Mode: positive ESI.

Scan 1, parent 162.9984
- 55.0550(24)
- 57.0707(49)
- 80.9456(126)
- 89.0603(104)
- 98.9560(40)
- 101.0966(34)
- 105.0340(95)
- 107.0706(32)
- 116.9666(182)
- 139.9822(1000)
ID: Likely inorganic or metal-containing ion. Confidence 0.80. tR 20.4 min.

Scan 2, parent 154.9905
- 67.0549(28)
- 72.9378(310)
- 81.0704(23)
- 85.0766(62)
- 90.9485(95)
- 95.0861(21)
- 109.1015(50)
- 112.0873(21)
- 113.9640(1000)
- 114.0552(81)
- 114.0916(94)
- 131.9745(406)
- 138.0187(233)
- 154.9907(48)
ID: Probably not a sample metabolite as such: iron adduct ion, FeC4H7N2O+. Confidence 0.96. tR 20.8 min.

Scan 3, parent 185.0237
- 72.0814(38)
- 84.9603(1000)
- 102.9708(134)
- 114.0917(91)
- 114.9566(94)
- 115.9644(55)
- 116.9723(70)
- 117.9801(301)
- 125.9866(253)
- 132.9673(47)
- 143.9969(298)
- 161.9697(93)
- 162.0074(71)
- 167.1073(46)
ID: Likely inorganic or metal-containing ion. Confidence 0.80. tR 20.6 min.

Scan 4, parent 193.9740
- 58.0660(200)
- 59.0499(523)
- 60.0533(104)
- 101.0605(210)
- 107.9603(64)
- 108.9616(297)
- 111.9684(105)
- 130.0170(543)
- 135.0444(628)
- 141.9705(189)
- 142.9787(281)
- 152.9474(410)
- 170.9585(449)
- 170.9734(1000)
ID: No formula scored well. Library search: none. tR 20.7 min.

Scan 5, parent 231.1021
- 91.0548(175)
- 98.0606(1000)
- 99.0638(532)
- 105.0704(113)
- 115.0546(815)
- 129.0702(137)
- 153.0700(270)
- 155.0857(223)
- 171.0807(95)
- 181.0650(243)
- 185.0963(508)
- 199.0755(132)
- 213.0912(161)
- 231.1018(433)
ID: C14H15O3+; most likely C14H14O3 as [M+H]+. No structure assigned. Class: Kavalactones. Confidence 0.75. tR 20.6 min.
Structure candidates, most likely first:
Kawain, COC1=CC(=O)OC(C=Cc2ccccc2)C1 as [M+H]+: 0.24
COC1=CC(=O)OC(CCc2ccccc2)C1O as [M+H-H2O]+: 0.06
C=C1C=C(OC)C(=O)C(Cc2ccccc2)O1 as [M+H]+ (in silico): 0.04
C=C1OC(=O)C=C(OC)C1Cc1ccccc1 as [M+H]+ (in silico): 0.03
not listed: 0.63
Peak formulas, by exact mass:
91.0548 C7H7+
105.0704 C8H9+
115.0546 C9H7+
129.0702 C10H9+
153.0700 C12H9+
155.0857 C12H11+
171.0807 C12H11O+
181.0650 C13H9O+
185.0963 C13H13O+
199.0755 C13H11O2+
213.0912 C14H13O2+
231.1018 C14H15O3+ (precursor)

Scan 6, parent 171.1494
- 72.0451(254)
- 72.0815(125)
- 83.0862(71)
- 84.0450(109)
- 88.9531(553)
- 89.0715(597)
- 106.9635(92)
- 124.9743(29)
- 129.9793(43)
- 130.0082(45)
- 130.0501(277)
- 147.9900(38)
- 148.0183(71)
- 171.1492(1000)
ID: Tentatively 3-Cyclohexyl-1,1-dimethylurea, CN(C)C(=O)NC1CCCCC1 (C9H18N2O, [M+H]+). Confidence 0.51. tR 20.7 min.
Structure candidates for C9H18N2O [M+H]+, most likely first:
3-Cyclohexyl-1,1-dimethylurea, CN(C)C(=O)NC1CCCCC1: 0.51
not listed: 0.49
Peak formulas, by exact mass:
72.0451 C3H6NO+
72.0815 C4H10N+
83.0862 C6H11+
84.0450 C4H6NO+
89.0715 C3H9N2O+
171.1492 C9H19N2O+ (precursor)

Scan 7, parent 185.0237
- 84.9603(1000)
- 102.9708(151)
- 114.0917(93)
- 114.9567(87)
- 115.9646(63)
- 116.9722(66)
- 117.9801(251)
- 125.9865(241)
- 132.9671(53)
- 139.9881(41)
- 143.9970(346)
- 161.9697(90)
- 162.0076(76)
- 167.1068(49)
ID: Likely inorganic or metal-containing ion. Confidence 0.80. tR 20.5 min.

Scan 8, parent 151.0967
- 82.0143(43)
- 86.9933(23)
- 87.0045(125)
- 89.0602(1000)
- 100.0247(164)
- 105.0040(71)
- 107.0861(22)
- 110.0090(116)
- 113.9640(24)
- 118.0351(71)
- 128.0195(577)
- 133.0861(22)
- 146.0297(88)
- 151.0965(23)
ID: Likely Triethylene glycol, OCCOCCOCCO (C6H14O4, [M+H]+). Class: Organooxygen compounds. Confidence 0.80. tR 20.7 min.
Structure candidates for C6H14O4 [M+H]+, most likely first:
Triethylene glycol, OCCOCCOCCO: 0.80
not listed: 0.20
Peak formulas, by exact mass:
89.0602 C4H9O2+
151.0965 C6H15O4+ (precursor)

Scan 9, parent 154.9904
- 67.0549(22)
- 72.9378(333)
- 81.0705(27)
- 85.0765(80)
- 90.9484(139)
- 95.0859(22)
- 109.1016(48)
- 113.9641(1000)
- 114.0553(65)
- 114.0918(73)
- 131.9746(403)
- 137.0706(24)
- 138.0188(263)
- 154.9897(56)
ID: Probably not a sample metabolite as such: iron adduct ion, FeC4H7N2O+. Confidence 0.96. tR 20.7 min.

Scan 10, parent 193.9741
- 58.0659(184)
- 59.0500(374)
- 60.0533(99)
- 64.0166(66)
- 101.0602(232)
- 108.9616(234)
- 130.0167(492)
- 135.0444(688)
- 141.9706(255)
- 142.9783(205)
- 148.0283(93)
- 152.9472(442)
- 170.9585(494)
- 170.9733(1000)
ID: No formula scored well. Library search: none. tR 20.6 min.

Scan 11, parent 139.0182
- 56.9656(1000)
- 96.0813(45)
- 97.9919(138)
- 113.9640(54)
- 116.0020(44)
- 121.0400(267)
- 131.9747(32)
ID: Probably not a sample metabolite as such: calcium adduct ion, CaC4H7N2O+. Confidence 0.92. tR 20.5 min.

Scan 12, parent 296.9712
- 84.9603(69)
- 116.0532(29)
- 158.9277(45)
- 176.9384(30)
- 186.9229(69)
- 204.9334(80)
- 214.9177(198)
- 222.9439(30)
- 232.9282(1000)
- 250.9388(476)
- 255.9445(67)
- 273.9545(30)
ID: Likely inorganic or metal-containing ion. Confidence 0.80. tR 20.5 min.

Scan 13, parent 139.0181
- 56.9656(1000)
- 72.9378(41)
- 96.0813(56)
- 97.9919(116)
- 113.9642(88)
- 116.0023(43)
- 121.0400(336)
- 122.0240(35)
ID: Probably not a sample metabolite as such: calcium adduct ion, CaC4H7N2O+. Confidence 0.92. tR 20.9 min.

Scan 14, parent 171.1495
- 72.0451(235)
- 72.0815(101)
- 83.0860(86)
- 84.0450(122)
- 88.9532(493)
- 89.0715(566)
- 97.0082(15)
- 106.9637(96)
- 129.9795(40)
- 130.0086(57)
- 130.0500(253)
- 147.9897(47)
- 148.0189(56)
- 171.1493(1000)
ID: Tentatively 3-Cyclohexyl-1,1-dimethylurea, CN(C)C(=O)NC1CCCCC1 (C9H18N2O, [M+H]+). Confidence 0.54. tR 20.8 min.
Structure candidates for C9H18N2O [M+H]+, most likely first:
3-Cyclohexyl-1,1-dimethylurea, CN(C)C(=O)NC1CCCCC1: 0.54
not listed: 0.46
Peak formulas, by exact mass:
72.0451 C3H6NO+
72.0815 C4H10N+
83.0860 C6H11+
84.0450 C4H6NO+
89.0715 C3H9N2O+
171.1493 C9H19N2O+ (precursor)

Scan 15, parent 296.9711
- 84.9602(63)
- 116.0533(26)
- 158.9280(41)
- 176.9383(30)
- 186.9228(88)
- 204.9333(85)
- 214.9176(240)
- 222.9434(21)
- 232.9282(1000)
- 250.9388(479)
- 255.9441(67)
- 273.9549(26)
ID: Likely inorganic or metal-containing ion. Confidence 0.80. tR 20.9 min.

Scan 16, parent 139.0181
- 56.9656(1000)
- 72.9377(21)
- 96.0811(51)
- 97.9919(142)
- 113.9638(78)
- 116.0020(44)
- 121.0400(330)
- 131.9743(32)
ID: Probably not a sample metabolite as such: calcium adduct ion, CaC4H7N2O+. Confidence 0.92. tR 20.8 min.

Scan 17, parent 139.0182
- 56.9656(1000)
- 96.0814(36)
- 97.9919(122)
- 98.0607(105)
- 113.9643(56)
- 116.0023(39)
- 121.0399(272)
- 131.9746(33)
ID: Probably not a sample metabolite as such: calcium adduct ion, CaC4H7N2O+. Confidence 0.92. tR 20.6 min.

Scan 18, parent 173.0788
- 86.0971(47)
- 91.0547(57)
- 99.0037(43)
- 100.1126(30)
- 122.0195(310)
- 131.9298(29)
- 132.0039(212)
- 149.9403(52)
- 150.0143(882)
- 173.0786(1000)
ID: Composition C6H14NaO4+; not identified further. This ion alone may not settle the call. Some main peaks are unassigned, so the spectrum may be mixed. tR 20.5 min.

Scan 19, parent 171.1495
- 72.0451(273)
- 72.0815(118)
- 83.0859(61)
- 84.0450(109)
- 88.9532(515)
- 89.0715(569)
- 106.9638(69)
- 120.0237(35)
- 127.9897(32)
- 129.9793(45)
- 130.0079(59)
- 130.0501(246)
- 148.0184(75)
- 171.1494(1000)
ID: Tentatively 3-Cyclohexyl-1,1-dimethylurea, CN(C)C(=O)NC1CCCCC1 (C9H18N2O, [M+H]+). Confidence 0.51. tR 20.6 min.
Structure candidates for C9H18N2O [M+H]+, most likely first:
3-Cyclohexyl-1,1-dimethylurea, CN(C)C(=O)NC1CCCCC1: 0.51
not listed: 0.49
Peak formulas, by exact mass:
72.0451 C3H6NO+
72.0815 C4H10N+
83.0859 C6H11+
84.0450 C4H6NO+
89.0715 C3H9N2O+
171.1494 C9H19N2O+ (precursor)

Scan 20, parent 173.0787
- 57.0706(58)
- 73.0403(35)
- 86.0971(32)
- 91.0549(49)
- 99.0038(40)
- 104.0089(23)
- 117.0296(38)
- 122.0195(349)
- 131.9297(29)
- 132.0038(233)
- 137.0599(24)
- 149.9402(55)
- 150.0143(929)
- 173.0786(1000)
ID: Composition C6H14NaO4+; not identified further. This ion alone may not settle the call. Some main peaks are unassigned, so the spectrum may be mixed. tR 20.8 min.

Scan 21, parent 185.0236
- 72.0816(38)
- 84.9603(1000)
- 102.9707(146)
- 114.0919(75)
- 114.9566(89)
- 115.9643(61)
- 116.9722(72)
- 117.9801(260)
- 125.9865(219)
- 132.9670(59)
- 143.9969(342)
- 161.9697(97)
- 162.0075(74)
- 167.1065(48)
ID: Likely inorganic or metal-containing ion. Confidence 0.80. tR 20.7 min.

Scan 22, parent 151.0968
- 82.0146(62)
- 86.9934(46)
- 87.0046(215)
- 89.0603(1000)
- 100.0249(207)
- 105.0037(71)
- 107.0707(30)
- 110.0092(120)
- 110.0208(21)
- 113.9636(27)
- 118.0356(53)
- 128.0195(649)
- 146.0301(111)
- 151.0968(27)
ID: Likely Triethylene glycol, OCCOCCOCCO (C6H14O4, [M+H]+). Some main peaks are unassigned, so the spectrum may be mixed. tR 20.6 min.

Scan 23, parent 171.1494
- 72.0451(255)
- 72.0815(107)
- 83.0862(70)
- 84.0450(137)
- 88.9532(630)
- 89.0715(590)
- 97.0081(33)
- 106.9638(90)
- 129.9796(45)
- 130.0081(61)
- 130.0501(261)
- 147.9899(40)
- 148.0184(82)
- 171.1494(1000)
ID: Composition C9H19N2O+; not identified further. Confidence 0.95. tR 20.5 min.
Peak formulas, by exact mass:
72.0451 C3H6NO+
72.0815 C4H10N+
83.0862 C6H11+
84.0450 C4H6NO+
89.0715 C3H9N2O+
171.1494 C9H19N2O+ (precursor)

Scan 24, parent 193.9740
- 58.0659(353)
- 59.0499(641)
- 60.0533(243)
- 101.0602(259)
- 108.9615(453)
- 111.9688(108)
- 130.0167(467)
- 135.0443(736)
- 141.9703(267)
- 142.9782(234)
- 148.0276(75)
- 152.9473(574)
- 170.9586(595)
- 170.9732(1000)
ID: No formula scored well. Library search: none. tR 20.9 min.

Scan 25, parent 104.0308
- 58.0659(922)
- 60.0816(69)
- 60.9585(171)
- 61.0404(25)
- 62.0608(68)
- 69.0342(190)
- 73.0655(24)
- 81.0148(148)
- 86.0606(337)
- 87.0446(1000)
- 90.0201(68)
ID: No formula scored well. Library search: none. tR 20.9 min.

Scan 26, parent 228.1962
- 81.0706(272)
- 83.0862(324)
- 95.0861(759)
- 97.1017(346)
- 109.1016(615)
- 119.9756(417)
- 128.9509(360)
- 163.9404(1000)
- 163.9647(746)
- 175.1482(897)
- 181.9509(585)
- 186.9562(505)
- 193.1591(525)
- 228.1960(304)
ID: Composition C13H26NO2+; not identified further. Confidence 1.00. tR 20.8 min.
Peak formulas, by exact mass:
81.0706 C6H9+
83.0862 C6H11+
95.0861 C7H11+
97.1017 C7H13+
109.1016 C8H13+
175.1482 C13H19+
193.1591 C13H21O+
228.1960 C13H26NO2+ (precursor)

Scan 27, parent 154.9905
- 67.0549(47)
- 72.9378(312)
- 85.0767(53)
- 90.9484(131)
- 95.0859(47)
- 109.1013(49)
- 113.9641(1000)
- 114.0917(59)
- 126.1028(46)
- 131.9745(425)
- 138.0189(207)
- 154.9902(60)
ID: Probably not a sample metabolite as such: iron adduct ion, FeC4H7N2O+. Confidence 0.96. tR 20.5 min.

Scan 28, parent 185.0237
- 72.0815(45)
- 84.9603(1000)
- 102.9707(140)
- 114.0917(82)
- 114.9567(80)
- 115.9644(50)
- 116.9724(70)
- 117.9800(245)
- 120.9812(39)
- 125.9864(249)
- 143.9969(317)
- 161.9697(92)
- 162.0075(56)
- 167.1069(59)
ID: Likely inorganic or metal-containing ion. Confidence 0.80. tR 20.4 min.

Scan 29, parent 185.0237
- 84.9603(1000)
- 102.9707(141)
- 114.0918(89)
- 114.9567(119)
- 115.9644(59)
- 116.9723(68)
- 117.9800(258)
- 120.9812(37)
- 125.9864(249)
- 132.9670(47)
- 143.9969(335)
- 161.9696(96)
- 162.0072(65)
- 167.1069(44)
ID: Likely inorganic or metal-containing ion. Confidence 0.80. tR 20.8 min.

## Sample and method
Organism: Piper methysticum
MS platform: Q Exactive
Material: leaf
Strain: Issa
Data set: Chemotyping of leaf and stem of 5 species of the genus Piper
